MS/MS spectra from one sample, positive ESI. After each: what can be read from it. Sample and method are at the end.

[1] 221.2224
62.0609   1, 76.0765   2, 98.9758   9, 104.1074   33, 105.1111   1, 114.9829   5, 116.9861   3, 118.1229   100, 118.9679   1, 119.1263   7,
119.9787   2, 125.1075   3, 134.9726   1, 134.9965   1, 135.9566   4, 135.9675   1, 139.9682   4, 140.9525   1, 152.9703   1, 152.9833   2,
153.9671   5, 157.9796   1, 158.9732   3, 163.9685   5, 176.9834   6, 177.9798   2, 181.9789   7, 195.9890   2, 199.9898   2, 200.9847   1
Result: By mass alone: 118.1229 C6H16NO+, 104.1074 C5H14NO+. Formula: undetermined. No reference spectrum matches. Elutes at 604 s. Collision energy 30.

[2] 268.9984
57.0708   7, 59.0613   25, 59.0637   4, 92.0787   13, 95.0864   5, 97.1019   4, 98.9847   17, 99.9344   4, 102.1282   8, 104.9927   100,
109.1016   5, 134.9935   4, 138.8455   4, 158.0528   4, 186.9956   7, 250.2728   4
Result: Likely salt cluster ion: C6H9O6Na4+. Elutes at 604 s. Collision energy 30.

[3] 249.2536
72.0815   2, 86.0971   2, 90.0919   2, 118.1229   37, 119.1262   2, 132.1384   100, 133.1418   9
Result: By mass alone: 132.1384 C7H18NO+, 118.1229 C6H16NO+. Formula: undetermined. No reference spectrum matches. Elutes at 606 s. Collision energy 30.

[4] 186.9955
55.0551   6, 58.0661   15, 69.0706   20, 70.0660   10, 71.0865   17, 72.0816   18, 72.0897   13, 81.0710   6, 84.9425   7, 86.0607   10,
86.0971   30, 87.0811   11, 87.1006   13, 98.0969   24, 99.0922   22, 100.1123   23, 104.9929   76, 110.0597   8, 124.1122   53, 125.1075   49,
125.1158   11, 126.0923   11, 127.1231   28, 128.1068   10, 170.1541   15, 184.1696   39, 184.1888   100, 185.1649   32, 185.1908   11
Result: Formula: undetermined. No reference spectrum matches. Elutes at 606 s. Collision energy 30.

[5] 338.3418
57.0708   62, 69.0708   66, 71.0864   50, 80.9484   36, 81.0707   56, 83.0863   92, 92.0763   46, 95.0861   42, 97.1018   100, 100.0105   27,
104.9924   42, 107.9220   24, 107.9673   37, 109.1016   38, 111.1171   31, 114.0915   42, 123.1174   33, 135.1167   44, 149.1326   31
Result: C22H44NO+; most likely C22H43NO as [M+H]+. No structure assigned. This scan alone may not settle the call. Elutes at 608 s. Collision energy 30.
Assigned peaks: 149.1326: C11H17+ | 135.1167: C10H15+ | 123.1174: C9H15+ | 114.0915: C6H12NO+ | 111.1171: C8H15+ | 109.1016: C8H13+ | 97.1018: C7H13+ | 95.0861: C7H11+ | 83.0863: C6H11+ | 81.0707: C6H9+ | 71.0864: C5H11+ | 69.0708: C5H9+ | 57.0708: C4H9+

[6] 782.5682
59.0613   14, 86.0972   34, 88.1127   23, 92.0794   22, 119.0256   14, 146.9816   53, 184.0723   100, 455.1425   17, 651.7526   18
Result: Composition C42H82NNaO8P+; not identified further. Likely class: Glycerophospholipids. This scan alone may not settle the call. Elutes at 608 s. Collision energy 30.
Assigned peaks: 146.9816: C2H5NaO4P+ | 88.1127: C5H14N+ | 86.0972: C5H12N+

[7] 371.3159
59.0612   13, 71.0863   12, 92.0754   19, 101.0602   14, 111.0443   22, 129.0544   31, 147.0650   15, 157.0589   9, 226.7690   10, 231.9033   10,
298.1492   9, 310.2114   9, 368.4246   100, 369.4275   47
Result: Best ion formula, uncertain: C22H43O4+. This spectrum alone may not be enough to confirm it. Much of the strong signal is not assigned to this ion. Elutes at 608 s. Collision energy 30.

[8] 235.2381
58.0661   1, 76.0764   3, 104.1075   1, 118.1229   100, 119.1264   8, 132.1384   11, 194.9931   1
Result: Best ion formula, uncertain: C12H31N2O2+. This spectrum alone may not be enough to confirm it. Elutes at 609 s. Collision energy 30.
Assigned peaks: 132.1384: C7H18NO+ | 118.1229: C6H16NO+

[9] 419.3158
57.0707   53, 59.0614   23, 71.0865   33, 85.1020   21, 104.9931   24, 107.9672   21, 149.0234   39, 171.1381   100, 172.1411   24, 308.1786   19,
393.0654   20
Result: C26H43O4+; most likely C26H42O4 as [M+H]+. No structure assigned. Likely class: Benzene and substituted derivatives. Elutes at 610 s. Collision energy 30.
Possible structures for C26H42O4 [M+H]+ (probability): Octyl decyl phthalate, CCCCCCCCCCOC(=O)c1ccccc1C(=O)OCCCCCCCC (6%) | Diisononyl phthalate, CC(C)CCCCCCOC(=O)c1ccccc1C(=O)OCCCCCCC(C)C (4%) | none of these (90%)
Assigned peaks: 171.1381: C10H19O2+ | 149.0234: C8H5O3+ | 85.1020: C6H13+ | 71.0865: C5H11+ | 57.0707: C4H9+

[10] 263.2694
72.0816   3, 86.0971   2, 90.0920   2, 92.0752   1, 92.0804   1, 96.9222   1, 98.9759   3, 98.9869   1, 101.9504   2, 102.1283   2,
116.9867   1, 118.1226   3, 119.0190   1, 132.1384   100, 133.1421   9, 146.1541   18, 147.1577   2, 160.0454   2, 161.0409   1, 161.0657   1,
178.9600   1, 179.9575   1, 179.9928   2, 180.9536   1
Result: C14H35N2O2+; most likely C7H17NO as [2M+H]+. No structure assigned. Another ion of the same compound would help confirm this. Elutes at 611 s. Collision energy 30.
Assigned peaks: 146.1541: C8H20NO+ | 132.1384: C7H18NO+

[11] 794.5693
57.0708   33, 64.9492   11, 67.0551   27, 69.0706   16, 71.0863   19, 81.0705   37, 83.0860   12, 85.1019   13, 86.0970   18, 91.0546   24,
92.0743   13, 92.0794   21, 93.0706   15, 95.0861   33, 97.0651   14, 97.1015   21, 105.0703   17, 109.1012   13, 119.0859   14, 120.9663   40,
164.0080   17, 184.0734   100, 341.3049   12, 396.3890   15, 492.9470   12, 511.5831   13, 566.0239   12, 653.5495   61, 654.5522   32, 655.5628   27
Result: Best ion formula, uncertain: C45H81NO8P+. Elutes at 611 s. Collision energy 30.
Assigned peaks: 184.0734: C5H15NO4P+ | 119.0859: C9H11+ | 109.1012: C8H13+ | 105.0703: C8H9+ | 97.1015: C7H13+ | 97.0651: C6H9O+ | 95.0861: C7H11+ | 93.0706: C7H9+ | 91.0546: C7H7+ | 86.0970: C5H12N+ | 85.1019: C6H13+ | 83.0860: C6H11+ | 81.0705: C6H9+ | 71.0863: C5H11+ | 69.0706: C5H9+ | 67.0551: C5H7+ | 57.0708: C4H9+

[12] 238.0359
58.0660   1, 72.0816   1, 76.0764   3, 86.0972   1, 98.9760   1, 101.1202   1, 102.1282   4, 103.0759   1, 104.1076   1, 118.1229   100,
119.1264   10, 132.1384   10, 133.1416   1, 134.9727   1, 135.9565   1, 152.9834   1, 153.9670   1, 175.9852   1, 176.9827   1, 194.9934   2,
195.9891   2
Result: Formula: undetermined. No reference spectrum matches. The spectrum may be mixed. Elutes at 612 s. Collision energy 30.

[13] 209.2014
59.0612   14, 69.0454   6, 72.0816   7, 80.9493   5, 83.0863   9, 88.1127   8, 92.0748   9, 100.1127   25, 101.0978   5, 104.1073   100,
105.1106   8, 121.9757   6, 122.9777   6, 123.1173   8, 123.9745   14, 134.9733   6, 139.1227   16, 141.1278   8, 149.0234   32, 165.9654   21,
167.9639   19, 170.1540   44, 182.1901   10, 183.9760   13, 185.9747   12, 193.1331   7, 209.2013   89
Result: Best ion formula, uncertain: C13H25N2+. This spectrum alone may not be enough to confirm it. Much of the strong signal is not assigned to this ion. Elutes at 613 s. Collision energy 30.

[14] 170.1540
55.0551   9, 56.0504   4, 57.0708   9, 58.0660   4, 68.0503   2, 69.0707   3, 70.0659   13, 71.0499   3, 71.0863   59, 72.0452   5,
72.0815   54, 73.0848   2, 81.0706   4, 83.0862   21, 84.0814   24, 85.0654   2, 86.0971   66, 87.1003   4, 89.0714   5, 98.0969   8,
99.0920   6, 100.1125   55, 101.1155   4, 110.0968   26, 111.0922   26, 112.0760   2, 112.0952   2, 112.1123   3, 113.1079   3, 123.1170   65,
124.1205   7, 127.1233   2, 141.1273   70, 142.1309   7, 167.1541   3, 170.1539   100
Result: C10H20NO+; most likely C10H19NO as [M+H]+. No structure assigned. Elutes at 613 s. Collision energy 30.
Assigned peaks: 170.1539: C10H20NO+ precursor | 141.1273: C9H17O+ loss of CH3N | 123.1170: C9H15+ loss of CH5NO | 112.1123: C7H14N+ loss of C3H6O | 110.0968: C7H12N+ loss of C3H8O | 100.1125: C6H14N+ loss of C4H6O | 98.0969: C6H12N+ loss of C4H8O | 86.0971: C5H12N+ loss of C5H8O | 84.0814: C5H10N+ loss of C5H10O | 83.0862: C6H11+ loss of C4H9NO | 81.0706: C6H9+ loss of C4H11NO | 72.0815: C4H10N+ loss of C6H10O | 72.0452: C3H6NO+ loss of C7H14 | 71.0863: C5H11+ loss of C5H9NO | 71.0499: C4H7O+ loss of C6H13N | 70.0659: C4H8N+ | 69.0707: C5H9+ | 58.0660: C3H8N+ | 57.0708: C4H9+ | 56.0504: C3H6N+ | 55.0551: C4H7+

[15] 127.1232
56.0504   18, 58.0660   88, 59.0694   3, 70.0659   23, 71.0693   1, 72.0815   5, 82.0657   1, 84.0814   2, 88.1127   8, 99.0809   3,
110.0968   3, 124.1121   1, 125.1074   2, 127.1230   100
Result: C7H15N2+; most likely C7H14N2 as [M+H]+. No structure assigned. Elutes at 615 s. Collision energy 30.
Assigned peaks: 127.1230: C7H15N2+ precursor | 88.1127: C5H14N+ loss of C2HN | 72.0815: C4H10N+ loss of C3H5N | 70.0659: C4H8N+ loss of C3H7N | 58.0660: C3H8N+ loss of C4H7N | 56.0504: C3H6N+ loss of C4H9N

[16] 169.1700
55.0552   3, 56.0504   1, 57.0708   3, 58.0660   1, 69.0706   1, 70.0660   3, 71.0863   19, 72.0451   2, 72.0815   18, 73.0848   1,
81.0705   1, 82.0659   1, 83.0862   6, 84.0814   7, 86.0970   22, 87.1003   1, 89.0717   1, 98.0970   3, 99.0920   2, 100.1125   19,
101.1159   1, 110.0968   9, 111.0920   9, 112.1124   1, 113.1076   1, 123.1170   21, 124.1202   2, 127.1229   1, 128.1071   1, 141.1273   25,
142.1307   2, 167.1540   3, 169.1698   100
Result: Best ion formula, uncertain: C10H21N2+. Elutes at 615 s. Collision energy 30.
Assigned peaks: 169.1698: C10H21N2+ precursor | 127.1229: C7H15N2+ loss of C3H6 | 123.1170: C9H15+ loss of CH6N2 | 112.1124: C7H14N+ loss of C3H7N | 111.0920: C6H11N2+ loss of C4H10 | 110.0968: C7H12N+ loss of C3H9N | 100.1125: C6H14N+ loss of C4H7N | 99.0920: C5H11N2+ loss of C5H10 | 98.0970: C6H12N+ loss of C4H9N | 86.0970: C5H12N+ loss of C5H9N | 84.0814: C5H10N+ loss of C5H11N | 83.0862: C6H11+ loss of C4H10N2 | 72.0815: C4H10N+ loss of C6H11N | 71.0863: C5H11+ loss of C5H10N2 | 70.0660: C4H8N+ loss of C6H13N | 69.0706: C5H9+ | 58.0660: C3H8N+ | 57.0708: C4H9+ | 56.0504: C3H6N+ | 55.0552: C4H7+

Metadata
Source: Homo sapiens
Instrument: Thermo Q Exactive Orbitrap
Study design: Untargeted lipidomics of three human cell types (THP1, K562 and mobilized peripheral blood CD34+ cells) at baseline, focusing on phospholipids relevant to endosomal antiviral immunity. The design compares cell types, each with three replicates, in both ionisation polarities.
Strain: mobilized peripheral blood CD34+ cells
Material: cultured cells
Run details: chromatography: Reversed phase; ACQUITY UPLC HSS T3 (150 x 2.1mm,1.8um); group: mPB-CD34+
Title: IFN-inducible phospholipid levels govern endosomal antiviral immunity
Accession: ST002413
